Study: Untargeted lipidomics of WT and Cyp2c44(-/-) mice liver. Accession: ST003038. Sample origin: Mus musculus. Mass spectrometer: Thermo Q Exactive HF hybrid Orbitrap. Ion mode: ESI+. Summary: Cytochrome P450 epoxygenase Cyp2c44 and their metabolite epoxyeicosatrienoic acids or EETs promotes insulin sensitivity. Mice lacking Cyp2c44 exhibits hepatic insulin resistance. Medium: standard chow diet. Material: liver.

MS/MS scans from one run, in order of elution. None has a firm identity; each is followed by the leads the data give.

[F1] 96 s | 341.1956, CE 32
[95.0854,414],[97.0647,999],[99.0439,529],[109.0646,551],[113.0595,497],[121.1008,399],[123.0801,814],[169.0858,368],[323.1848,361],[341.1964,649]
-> Ion formula probably C18H29O6+. Estimated probability 0.80. The spectrum may be mixed.
Peak assignments: 95.0854 C7H11+; 97.0647 C6H9O+; 99.0439 C5H7O2+; 109.0646 C7H9O+; 113.0595 C6H9O2+; 169.0858 C9H13O3+ (C9H16O3 lost); 323.1848 C18H27O5+ (H2O lost); 341.1964 precursor

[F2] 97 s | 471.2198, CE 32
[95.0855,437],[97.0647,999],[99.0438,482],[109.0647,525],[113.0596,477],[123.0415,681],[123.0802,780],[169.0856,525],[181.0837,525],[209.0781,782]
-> Ion C21H36NaO10+, likely [M+Na]+ of C21H36O10; structure open. This ion alone may not settle the call. Estimated probability 0.85. The spectrum may be mixed.
Peak assignments: 95.0855 C7H11+; 97.0647 C6H9O+; 99.0438 C5H7O2+; 109.0647 C7H9O+; 113.0596 C6H9O2+; 123.0415 C5H8NaO2+; 169.0856 C9H13O3+; 181.0837 C8H14NaO3+; 209.0781 C9H14NaO4+

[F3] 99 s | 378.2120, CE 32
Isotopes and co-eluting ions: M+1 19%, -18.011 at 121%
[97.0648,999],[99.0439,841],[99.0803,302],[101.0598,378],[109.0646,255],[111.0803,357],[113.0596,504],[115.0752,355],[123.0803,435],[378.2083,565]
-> Tentative formulas, best first: C17H32NO8+ (score 0.79, explains 100%). Under C17H32NO8+: peaks explained: 115.0752 C6H11O2+, 113.0596 C6H9O2+, 111.0803 C7H11O+, 109.0646 C7H9O+, 101.0598 C5H9O2+, 99.0803 C6H11O+, 99.0439 C5H7O2+, 97.0648 C6H9O+. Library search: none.

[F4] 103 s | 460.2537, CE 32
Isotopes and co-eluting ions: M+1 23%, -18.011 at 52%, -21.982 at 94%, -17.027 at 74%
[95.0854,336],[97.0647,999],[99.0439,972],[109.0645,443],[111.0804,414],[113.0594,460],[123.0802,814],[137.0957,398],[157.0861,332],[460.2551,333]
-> Ion C22H38NO9+, likely [M+NH4]+ of C22H34O9; structure open. Estimated probability 0.85.
Peak assignments: 95.0854 C7H11+; 97.0647 C6H9O+; 99.0439 C5H7O2+; 109.0645 C7H9O+; 111.0804 C7H11O+; 113.0594 C6H9O2+; 137.0957 C9H13O+; 157.0861 C8H13O3+; 460.2551 precursor

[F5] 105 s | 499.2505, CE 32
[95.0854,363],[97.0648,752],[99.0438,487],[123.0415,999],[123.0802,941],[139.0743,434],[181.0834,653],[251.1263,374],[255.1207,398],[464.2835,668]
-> Ion formula probably C23H40NaO10+. Estimated probability 0.59. The spectrum may be mixed.
Peak assignments: 95.0854 C7H11+; 97.0648 C6H9O+; 99.0438 C5H7O2+; 123.0415 C5H8NaO2+; 139.0743 C8H11O2+; 181.0834 C8H14NaO3+

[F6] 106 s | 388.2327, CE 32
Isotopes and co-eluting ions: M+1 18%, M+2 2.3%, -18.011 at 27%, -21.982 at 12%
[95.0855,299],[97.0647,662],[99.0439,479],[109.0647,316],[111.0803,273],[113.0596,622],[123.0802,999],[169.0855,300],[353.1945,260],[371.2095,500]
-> Ion formula probably C19H34NO7+. Estimated probability 0.80.
Peak assignments: 95.0855 C7H11+; 97.0647 C6H9O+; 99.0439 C5H7O2+; 109.0647 C7H9O+; 111.0803 C7H11O+; 113.0596 C6H9O2+; 169.0855 C9H13O3+; 353.1945 C19H29O6+ (H2O + NH3 lost)

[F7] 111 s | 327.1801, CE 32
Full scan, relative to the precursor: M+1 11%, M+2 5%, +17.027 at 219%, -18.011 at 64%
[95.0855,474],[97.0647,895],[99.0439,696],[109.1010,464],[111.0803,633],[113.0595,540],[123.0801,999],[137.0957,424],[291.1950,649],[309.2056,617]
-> Ion formula probably C17H27O6+. This ion alone may not settle the call. Estimated probability 0.73.
Peak assignments: 95.0855 C7H11+; 97.0647 C6H9O+; 99.0439 C5H7O2+; 109.1010 C8H13+; 111.0803 C7H11O+; 113.0595 C6H9O2+; 137.0957 C9H13O+ (C8H14O5 lost)

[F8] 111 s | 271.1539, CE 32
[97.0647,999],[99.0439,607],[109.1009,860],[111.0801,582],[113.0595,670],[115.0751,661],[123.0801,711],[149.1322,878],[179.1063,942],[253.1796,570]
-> Ion C14H23O5+, likely [M+H]+ of C14H22O5; structure open. Estimated probability 0.82. The spectrum may be mixed.
Peak assignments: 97.0647 C6H9O+ (C8H14O4 lost); 99.0439 C5H7O2+ (C9H16O3 lost); 109.1009 C8H13+ (C6H10O5 lost); 111.0801 C7H11O+ (C7H12O4 lost); 113.0595 C6H9O2+ (C8H14O3 lost); 115.0751 C6H11O2+ (C8H12O3 lost); 149.1322 C11H17+ (C3H6O5 lost); 179.1063 C11H15O2+ (C3H8O3 lost)

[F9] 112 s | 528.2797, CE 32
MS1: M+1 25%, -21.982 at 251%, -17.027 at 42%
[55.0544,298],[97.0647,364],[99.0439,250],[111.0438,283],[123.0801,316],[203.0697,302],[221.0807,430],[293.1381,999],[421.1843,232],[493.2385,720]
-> Ion C26H42NO10+, likely [M+NH4]+ of C26H38O10; structure open. Estimated probability 0.75.
Peak assignments: 55.0544 C4H7+; 97.0647 C6H9O+; 99.0439 C5H7O2+; 111.0438 C6H7O2+; 203.0697 C12H11O3+; 221.0807 C12H13O4+; 293.1381 C16H21O5+

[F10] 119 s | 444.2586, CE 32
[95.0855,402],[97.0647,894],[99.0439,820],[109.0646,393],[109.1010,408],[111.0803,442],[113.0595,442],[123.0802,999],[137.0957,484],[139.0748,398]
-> Ion formula probably C20H39NNaO8+. This ion alone may not settle the call. Estimated probability 0.71. The spectrum may be mixed.
Peak assignments: 95.0855 C7H11+; 97.0647 C6H9O+; 99.0439 C5H7O2+; 109.0646 C7H9O+; 109.1010 C8H13+; 111.0803 C7H11O+; 113.0595 C6H9O2+; 137.0957 C9H13O+; 139.0748 C8H11O2+

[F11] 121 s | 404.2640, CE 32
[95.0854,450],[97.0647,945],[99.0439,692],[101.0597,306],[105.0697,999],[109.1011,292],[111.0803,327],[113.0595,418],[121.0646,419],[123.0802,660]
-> Ion C20H38NO7+, likely [M+NH4]+ of C20H34O7; structure open. Estimated probability 0.82. The spectrum may be mixed.
Peak assignments: 95.0854 C7H11+; 97.0647 C6H9O+; 99.0439 C5H7O2+; 101.0597 C5H9O2+; 105.0697 C8H9+; 109.1011 C8H13+; 111.0803 C7H11O+; 113.0595 C6H9O2+; 121.0646 C8H9O+

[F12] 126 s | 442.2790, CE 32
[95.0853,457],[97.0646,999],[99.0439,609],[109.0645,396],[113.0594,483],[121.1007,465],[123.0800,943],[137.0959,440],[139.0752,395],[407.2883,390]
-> Ion formula probably C23H40NO7+. This ion alone may not settle the call. Estimated probability 0.71. The spectrum may be mixed.
Peak assignments: 95.0853 C7H11+; 97.0646 C6H9O+; 99.0439 C5H7O2+; 109.0645 C7H9O+; 113.0594 C6H9O2+; 137.0959 C9H13O+; 139.0752 C8H11O2+

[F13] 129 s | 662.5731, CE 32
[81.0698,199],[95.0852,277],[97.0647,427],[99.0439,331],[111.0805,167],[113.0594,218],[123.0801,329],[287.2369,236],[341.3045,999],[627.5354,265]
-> Ion formula probably C41H76NO5+. The spectrum may be mixed.
Peak assignments: 81.0698 C6H9+; 95.0852 C7H11+; 97.0647 C6H9O+; 99.0439 C5H7O2+; 111.0805 C7H11O+; 113.0594 C6H9O2+; 287.2369 C20H31O+; 341.3045 C21H41O3+; 627.5354 C41H71O4+ (H2O + NH3 lost)

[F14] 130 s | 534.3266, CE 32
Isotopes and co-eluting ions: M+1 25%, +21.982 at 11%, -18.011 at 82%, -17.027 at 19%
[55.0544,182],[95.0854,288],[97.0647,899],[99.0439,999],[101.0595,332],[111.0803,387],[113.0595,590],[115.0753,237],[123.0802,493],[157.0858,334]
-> Tentative formulas, best first: C26H48NO10+ (score 0.54, explains 100%). Under C26H48NO10+: peaks explained: 157.0858 C8H13O3+, 115.0753 C6H11O2+, 113.0595 C6H9O2+, 111.0803 C7H11O+, 101.0595 C5H9O2+, 99.0439 C5H7O2+, 97.0647 C6H9O+, 95.0854 C7H11+, 55.0544 C4H7+. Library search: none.

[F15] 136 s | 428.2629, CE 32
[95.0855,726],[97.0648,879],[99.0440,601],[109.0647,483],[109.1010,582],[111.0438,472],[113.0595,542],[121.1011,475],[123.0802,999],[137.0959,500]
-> Ion formula probably C22H38NO7+. Estimated probability 0.81. The spectrum may be mixed.
Peak assignments: 95.0855 C7H11+; 97.0648 C6H9O+; 99.0440 C5H7O2+; 109.0647 C7H9O+; 109.1010 C8H13+; 111.0438 C6H7O2+; 113.0595 C6H9O2+; 137.0959 C9H13O+

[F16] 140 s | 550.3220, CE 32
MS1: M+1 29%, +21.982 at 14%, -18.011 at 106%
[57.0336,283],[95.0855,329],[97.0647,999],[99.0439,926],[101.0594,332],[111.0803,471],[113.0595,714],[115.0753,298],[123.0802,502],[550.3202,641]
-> Low-mass fragments fit 95.0855 C7H11+, 57.0336 C3H5O+. Tentative formulas, best first: C26H48NO11+ (score 0.47, explains 96%). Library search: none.

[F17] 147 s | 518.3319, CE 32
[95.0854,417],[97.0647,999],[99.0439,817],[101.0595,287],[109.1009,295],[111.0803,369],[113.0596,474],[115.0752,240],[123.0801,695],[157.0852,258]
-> Tentative formulas, best first: C26H48NO9+ (score 0.60, explains 100%). Under C26H48NO9+: fragments: 157.0852 C8H13O3+, 115.0752 C6H11O2+, 113.0596 C6H9O2+, 111.0803 C7H11O+, 109.1009 C8H13+, 101.0595 C5H9O2+, 99.0439 C5H7O2+, 97.0647 C6H9O+, 95.0854 C7H11+. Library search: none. The spectrum may be mixed.

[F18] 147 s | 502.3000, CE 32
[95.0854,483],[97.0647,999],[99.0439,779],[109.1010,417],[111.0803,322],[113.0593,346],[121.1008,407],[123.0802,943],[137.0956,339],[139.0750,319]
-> Low-mass fragments fit 109.1010 C8H13+, 95.0854 C7H11+. Tentative formulas, best first: C25H44NO9+ (score 0.50, explains 100%). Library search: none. The spectrum may be mixed.

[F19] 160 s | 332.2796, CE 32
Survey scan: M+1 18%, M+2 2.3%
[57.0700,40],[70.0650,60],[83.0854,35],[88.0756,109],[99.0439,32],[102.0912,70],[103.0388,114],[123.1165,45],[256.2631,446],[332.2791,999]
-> Ion formula probably C18H38NO4+. Estimated probability 0.73.
Peak assignments: 57.0700 C4H9+; 70.0650 C4H8N+; 83.0854 C6H11+; 88.0756 C4H10NO+; 99.0439 C5H7O2+; 102.0912 C5H12NO+; 103.0388 C4H7O3+; 256.2631 C16H34NO+ (C2H4O3 lost); 332.2791 precursor

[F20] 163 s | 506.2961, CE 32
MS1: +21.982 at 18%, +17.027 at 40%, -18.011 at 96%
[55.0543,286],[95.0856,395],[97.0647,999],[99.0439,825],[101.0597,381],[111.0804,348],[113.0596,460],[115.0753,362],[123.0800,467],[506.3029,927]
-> Low-mass fragments fit 95.0856 C7H11+, 55.0543 C4H7+. Tentative formulas, best first: C24H44NO10+ (score 0.47, explains 100%). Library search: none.

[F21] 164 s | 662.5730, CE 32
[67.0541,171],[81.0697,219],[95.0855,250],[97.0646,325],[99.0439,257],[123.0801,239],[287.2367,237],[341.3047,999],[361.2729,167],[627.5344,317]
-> Ion C41H76NO5+, likely [M+NH4]+ of C41H72O5; structure open. Class: Glycerolipids. Estimated probability 0.99. The spectrum may be mixed.
Peak assignments: 67.0541 C5H7+; 81.0697 C6H9+; 95.0855 C7H11+; 97.0646 C6H9O+; 99.0439 C5H7O2+; 287.2367 C20H31O+; 341.3047 C21H41O3+; 361.2729 C23H37O3+; 627.5344 C41H71O4+ (H2O + NH3 lost)

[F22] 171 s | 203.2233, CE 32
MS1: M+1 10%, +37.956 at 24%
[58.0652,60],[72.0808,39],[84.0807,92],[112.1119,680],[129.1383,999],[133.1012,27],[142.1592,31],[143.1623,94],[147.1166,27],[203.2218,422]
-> Ion C10H27N4+, likely [M+H]+ of C10H26N4; structure open. Class: Organonitrogen compounds. Estimated probability 0.98.
Peak assignments: 58.0652 C3H8N+ (C7H19N3 lost); 84.0807 C5H10N+ (C5H17N3 lost); 129.1383 C7H17N2+ (C3H10N2 lost); 203.2218 precursor
Structure candidates for C10H26N4 [M+H]+, most likely first: Spermine, NCCCNCCCCNCCCN, p=0.30; not listed, p=0.70

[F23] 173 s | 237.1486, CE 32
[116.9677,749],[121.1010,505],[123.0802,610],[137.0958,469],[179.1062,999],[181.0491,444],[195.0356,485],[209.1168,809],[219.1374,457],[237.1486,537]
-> Ion C14H21O3+, likely [M+H]+ of C14H20O3; structure open. Estimated probability 0.73. The spectrum may be mixed.
Peak assignments: 137.0958 C9H13O+ (C5H8O2 lost); 179.1062 C11H15O2+ (C3H6O lost); 209.1168 C12H17O3+ (C2H4 lost); 219.1374 C14H19O2+ (H2O lost); 237.1486 precursor

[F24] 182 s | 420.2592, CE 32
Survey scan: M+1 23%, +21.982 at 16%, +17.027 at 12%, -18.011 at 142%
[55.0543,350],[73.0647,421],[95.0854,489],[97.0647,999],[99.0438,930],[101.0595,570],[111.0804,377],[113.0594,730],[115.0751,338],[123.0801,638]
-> Tentative formulas, best first: C20H38NO8+ (score 0.74, explains 100%); C24H38NO3S+ (score 0.10, explains 100%). Under C20H38NO8+: fragments: 115.0751 C6H11O2+, 113.0594 C6H9O2+, 111.0804 C7H11O+, 101.0595 C5H9O2+, 99.0438 C5H7O2+, 97.0647 C6H9O+, 95.0854 C7H11+, 73.0647 C4H9O+, 55.0543 C4H7+. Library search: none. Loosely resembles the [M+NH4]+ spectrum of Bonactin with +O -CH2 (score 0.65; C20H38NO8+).

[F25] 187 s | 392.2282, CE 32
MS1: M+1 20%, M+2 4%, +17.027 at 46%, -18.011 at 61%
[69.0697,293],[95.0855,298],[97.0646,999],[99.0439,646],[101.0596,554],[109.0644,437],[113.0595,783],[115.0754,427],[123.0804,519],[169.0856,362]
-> Tentative formulas, best first: C18H34NO8+ (score 0.76, explains 100%); C22H34NO3S+ (score 0.12, explains 100%); C19H38NO3S2+ (score 0.09, explains 100%). Under C18H34NO8+: main product ions: 169.0856 C9H13O3+, 115.0754 C6H11O2+, 113.0595 C6H9O2+, 109.0644 C7H9O+, 101.0596 C5H9O2+, 99.0439 C5H7O2+, 97.0646 C6H9O+, 95.0855 C7H11+, 69.0697 C5H9+. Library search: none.

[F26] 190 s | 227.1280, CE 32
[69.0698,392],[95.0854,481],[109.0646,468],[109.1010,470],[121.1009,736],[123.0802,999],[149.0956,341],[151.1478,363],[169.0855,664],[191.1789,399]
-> Ion C12H19O4+, likely [M+H]+ of C12H18O4; structure open. Estimated probability 0.75. The spectrum may be mixed.
Peak assignments: 69.0698 C5H9+ (C7H10O4 lost); 95.0854 C7H11+ (C5H8O4 lost); 109.0646 C7H9O+ (C5H10O3 lost); 109.1010 C8H13+ (C4H6O4 lost); 149.0956 C10H13O+ (C2H6O3 lost); 169.0855 C9H13O3+ (C3H6O lost)

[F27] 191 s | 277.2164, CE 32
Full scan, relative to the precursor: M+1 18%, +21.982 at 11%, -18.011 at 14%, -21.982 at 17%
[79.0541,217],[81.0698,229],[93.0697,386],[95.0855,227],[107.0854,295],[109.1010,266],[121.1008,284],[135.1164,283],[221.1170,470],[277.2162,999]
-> The ion is C18H29O2+. Estimated probability 1.00.
Peak assignments: 79.0541 C6H7+ (C12H22O2 lost); 81.0698 C6H9+ (C12H20O2 lost); 93.0697 C7H9+ (C11H20O2 lost); 95.0855 C7H11+ (C11H18O2 lost); 107.0854 C8H11+ (C10H18O2 lost); 109.1010 C8H13+ (C10H16O2 lost); 135.1164 C10H15+ (C8H14O2 lost); 277.2162 precursor

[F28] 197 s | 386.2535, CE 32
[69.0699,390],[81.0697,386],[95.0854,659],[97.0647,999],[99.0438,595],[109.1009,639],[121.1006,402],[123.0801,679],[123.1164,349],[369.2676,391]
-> Ion formula probably C20H36NO6+. Estimated probability 0.72. The spectrum may be mixed.
Peak assignments: 69.0699 C5H9+; 81.0697 C6H9+; 95.0854 C7H11+; 97.0647 C6H9O+; 99.0438 C5H7O2+; 109.1009 C8H13+

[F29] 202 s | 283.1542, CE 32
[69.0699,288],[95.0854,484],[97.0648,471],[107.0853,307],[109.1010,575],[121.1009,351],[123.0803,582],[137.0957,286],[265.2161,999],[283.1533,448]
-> Ion C15H23O5+, likely [M+H]+ of C15H22O5; structure open. Estimated probability 0.76. The spectrum may be mixed.
Peak assignments: 69.0699 C5H9+; 95.0854 C7H11+ (C8H12O5 lost); 97.0648 C6H9O+ (C9H14O4 lost); 107.0853 C8H11+ (C7H12O5 lost); 109.1010 C8H13+ (C7H10O5 lost); 137.0957 C9H13O+ (C6H10O4 lost); 283.1533 precursor

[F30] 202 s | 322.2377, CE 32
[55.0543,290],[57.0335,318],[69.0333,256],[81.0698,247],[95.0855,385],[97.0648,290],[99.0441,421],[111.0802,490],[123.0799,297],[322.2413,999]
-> Low-mass fragments fit 95.0855 C7H11+, 81.0698 C6H9+, 57.0335 C3H5O+, 55.0543 C4H7+. Formula: undetermined. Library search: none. The spectrum may be mixed.

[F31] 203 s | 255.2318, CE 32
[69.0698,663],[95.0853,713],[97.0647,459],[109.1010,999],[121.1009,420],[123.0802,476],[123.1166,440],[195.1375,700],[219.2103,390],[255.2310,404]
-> Ion C16H31O2+, likely [M+H]+ of C16H30O2; structure open. Estimated probability 0.87. The spectrum may be mixed.
Peak assignments: 69.0698 C5H9+ (C11H22O2 lost); 95.0853 C7H11+ (C9H20O2 lost); 97.0647 C6H9O+ (C10H22O lost); 109.1010 C8H13+ (C8H18O2 lost); 219.2103 C16H27+ (2 H2O lost); 255.2310 precursor

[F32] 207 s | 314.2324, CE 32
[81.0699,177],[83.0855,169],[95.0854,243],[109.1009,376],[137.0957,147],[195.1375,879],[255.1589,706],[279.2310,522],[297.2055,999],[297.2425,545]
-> Ion C17H32NO4+, likely [M+NH4]+ of C17H28O4; structure open. Estimated probability 0.85. The spectrum may be mixed.
Peak assignments: 81.0699 C6H9+; 83.0855 C6H11+; 95.0854 C7H11+; 109.1009 C8H13+; 137.0957 C9H13O+ (C8H19NO3 lost); 195.1375 C12H19O2+ (C5H13NO2 lost); 255.1589 C14H23O4+ (C3H9N lost); 297.2055 C17H29O4+ (NH3 lost)

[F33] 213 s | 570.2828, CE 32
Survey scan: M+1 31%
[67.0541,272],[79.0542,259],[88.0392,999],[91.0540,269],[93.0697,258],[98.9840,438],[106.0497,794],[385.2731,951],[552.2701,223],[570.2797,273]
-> A weak lead: LPS 22:6, C28H44NO9P, [M+H]+. Estimated probability 0.58.
Peak assignments: 67.0541 C5H7+; 79.0542 C6H7+; 88.0392 C3H6NO2+; 91.0540 C7H7+; 93.0697 C7H9+; 98.9840 H4O4P+; 106.0497 C3H8NO3+; 552.2701 C28H43NO8P+ (H2O lost); 570.2797 precursor

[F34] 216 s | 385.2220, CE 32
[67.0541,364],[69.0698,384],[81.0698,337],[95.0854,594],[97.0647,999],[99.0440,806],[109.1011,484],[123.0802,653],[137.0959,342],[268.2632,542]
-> Ion formula probably C20H33O7+. This ion alone may not settle the call. Estimated probability 0.73. The spectrum may be mixed.
Peak assignments: 67.0541 C5H7+; 69.0698 C5H9+; 81.0698 C6H9+; 95.0854 C7H11+; 97.0647 C6H9O+; 99.0440 C5H7O2+; 109.1011 C8H13+; 137.0959 C9H13O+
